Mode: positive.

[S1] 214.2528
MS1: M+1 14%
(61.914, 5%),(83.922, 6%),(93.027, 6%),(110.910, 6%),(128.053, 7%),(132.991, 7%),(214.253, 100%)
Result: Ion formula probably C14H32N+. Elutes at 72 s. CE 30.

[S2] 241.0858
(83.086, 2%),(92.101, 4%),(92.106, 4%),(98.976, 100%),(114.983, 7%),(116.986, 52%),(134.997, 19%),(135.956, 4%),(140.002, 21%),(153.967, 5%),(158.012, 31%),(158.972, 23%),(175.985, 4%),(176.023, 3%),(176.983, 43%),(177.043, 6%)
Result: Reads as calcium adduct ion (CaC9H17N2O3+). The spectrum may be mixed. Elutes at 72 s. CE 30.

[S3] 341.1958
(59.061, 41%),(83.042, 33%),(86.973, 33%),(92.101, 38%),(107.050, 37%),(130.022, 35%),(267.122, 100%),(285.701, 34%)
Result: Ion formula probably C18H29O6+. Much of the strong signal is not assigned to this ion. The spectrum may be mixed. Elutes at 72 s. CE 30.

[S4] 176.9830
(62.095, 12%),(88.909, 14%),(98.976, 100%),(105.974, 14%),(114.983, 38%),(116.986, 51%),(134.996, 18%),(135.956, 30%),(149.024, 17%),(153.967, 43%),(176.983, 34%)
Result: Likely inorganic or metal-containing ion. The spectrum may be mixed. Elutes at 72 s. CE 30.

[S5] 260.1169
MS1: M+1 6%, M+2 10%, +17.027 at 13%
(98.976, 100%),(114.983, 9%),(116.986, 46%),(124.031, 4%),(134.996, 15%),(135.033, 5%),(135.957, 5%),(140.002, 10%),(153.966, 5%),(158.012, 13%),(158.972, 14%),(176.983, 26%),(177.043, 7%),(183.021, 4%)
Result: Reads as calcium adduct ion (CaC10H22NO4+). Elutes at 73 s. CE 30.

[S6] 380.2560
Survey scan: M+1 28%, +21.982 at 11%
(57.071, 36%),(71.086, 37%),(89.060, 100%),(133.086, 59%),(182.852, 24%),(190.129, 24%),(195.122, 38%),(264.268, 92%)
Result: Ion formula probably C18H39NO5P+. Elutes at 74 s. CE 30.

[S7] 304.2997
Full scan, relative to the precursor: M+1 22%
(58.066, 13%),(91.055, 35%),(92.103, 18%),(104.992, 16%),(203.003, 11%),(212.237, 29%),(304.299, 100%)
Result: The ion is C21H38N+. Elutes at 74 s. CE 30.

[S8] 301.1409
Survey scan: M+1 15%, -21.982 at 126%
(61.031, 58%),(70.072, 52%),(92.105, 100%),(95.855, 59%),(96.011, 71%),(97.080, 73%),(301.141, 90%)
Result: The ion is C16H22NaO4+. Another ion of the same compound would help confirm this. Much of the strong signal is not assigned to this ion. Elutes at 76 s. CE 30.

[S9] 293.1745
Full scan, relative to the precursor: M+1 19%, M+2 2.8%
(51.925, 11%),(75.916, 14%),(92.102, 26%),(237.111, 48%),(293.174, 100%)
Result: The ion is C17H25O4+. A better scan would help confirm this. Elutes at 76 s. CE 30.

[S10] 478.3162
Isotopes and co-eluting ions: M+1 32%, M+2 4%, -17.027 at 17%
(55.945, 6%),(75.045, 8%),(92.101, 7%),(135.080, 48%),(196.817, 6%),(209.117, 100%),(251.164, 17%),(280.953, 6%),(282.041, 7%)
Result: [M+NH4]+ of C27H40O6; best candidate, uncertain: CC(C)OCC(O)COc1ccc(C(C)(C)c2ccc(OCC(O)COC(C)C)cc2)cc1. Likely class: Benzene and substituted derivatives. Elutes at 77 s. CE 30.
Possible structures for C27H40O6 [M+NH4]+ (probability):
- CC(C)OCC(O)COc1ccc(C(C)(C)c2ccc(OCC(O)COC(C)C)cc2)cc1, p=0.59
- something else, p=0.41
Peak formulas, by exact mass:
- 75.045 = C3H7O2+
- 135.080 = C9H11O+
- 209.117 = C12H17O3+

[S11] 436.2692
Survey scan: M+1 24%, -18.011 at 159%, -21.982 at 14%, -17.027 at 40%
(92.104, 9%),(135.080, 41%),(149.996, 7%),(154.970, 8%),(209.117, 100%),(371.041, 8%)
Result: Likely CC(C)OCC(O)COc1ccc(C(C)(C)c2ccc(OCC(O)CO)cc2)cc1 (C24H34O6, [M+NH4]+). Likely class: Benzene and substituted derivatives. Elutes at 77 s. CE 30.
Possible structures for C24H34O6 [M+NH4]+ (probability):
- CC(C)OCC(O)COc1ccc(C(C)(C)c2ccc(OCC(O)CO)cc2)cc1, p=0.77
- something else, p=0.23
Peak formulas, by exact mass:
- 135.080 = C9H11O+
- 209.117 = C12H17O3+

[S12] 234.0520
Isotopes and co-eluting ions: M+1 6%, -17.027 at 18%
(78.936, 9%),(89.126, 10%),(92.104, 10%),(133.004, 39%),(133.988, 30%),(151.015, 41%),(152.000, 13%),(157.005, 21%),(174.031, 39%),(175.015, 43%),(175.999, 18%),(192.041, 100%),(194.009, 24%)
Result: Precursor loses C2H2O to 192.041, C2H4O2 to 174.031. Elutes at 77 s. CE 30.

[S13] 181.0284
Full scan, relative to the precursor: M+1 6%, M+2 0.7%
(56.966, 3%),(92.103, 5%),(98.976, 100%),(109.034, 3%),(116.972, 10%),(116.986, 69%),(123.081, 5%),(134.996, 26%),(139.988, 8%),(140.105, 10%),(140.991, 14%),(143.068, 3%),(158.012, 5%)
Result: Reads as calcium adduct ion (CaC6H9N2O2+). Elutes at 78 s. CE 30.

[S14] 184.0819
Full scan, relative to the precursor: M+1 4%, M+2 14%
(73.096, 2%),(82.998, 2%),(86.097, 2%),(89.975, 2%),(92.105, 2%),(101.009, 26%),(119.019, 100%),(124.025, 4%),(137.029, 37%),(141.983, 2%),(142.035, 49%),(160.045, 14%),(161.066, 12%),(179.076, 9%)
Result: Reads as magnesium adduct ion (MgC7H14NO3+). Elutes at 79 s. CE 30.

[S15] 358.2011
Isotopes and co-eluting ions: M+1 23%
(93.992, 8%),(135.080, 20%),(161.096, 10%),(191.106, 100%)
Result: Likely Bisphenol A diglycidyl ether, CC(C)(c1ccc(OCC2CO2)cc1)c1ccc(OCC2CO2)cc1 (C21H24O4, [M+NH4]+). Likely class: Benzene and substituted derivatives. Elutes at 79 s. CE 30.
Possible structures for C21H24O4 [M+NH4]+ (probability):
- Bisphenol A diglycidyl ether, CC(C)(c1ccc(OCC2CO2)cc1)c1ccc(OCC2CO2)cc1, p=0.89
- something else, p=0.11
Peak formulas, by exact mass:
- 135.080 = C9H11O+
- 161.096 = C11H13O+ (C10H15NO3 lost)
- 191.106 = C12H15O2+ (piece *C(C)(C)c1ccc(OCC2CO2)cc1)

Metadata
Organism or sample type: Homo sapiens
MS platform: Thermo Q Exactive Orbitrap
Material: cultured CD34+-derived reticulocytes
Method: lipidomics, positive mode
Extract: MeOH:MeCN:H2O (5:3:2)
Dataset: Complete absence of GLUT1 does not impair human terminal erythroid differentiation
